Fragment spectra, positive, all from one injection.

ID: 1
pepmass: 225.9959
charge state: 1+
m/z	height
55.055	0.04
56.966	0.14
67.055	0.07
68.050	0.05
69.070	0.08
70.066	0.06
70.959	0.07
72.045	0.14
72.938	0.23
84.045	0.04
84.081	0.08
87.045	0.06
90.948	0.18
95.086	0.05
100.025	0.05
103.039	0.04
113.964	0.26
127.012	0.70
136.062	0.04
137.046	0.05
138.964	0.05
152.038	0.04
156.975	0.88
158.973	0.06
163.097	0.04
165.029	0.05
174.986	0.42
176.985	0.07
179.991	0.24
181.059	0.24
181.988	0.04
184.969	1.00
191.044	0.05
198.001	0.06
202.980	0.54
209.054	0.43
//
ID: Losses from the precursor: CH2O2 to 179.991. Retention time: 25 s.

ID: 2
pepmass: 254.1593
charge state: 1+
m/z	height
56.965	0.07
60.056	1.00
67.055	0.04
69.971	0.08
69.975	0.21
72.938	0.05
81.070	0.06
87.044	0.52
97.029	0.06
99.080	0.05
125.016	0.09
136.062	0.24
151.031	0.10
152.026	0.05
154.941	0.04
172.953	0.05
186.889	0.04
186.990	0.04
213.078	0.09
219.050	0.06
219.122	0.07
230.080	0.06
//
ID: Small ions: 81.070 C6H9+. Retention time: 36 s.

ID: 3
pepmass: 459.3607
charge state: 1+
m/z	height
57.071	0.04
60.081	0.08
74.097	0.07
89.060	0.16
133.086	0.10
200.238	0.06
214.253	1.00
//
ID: Small ions: 89.060 C4H9O2+, 74.097 C4H12N+, 60.081 C3H10N+. Retention time: 91 s.

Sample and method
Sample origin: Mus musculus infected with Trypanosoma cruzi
Mass spectrometer: q-exactive plus
Study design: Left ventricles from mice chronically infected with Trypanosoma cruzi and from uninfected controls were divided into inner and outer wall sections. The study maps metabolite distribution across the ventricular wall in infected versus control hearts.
Run details: material: left ventricle, inner wall; health: chronic Chagas disease; treatment: Trypanosoma cruzi infection
Project: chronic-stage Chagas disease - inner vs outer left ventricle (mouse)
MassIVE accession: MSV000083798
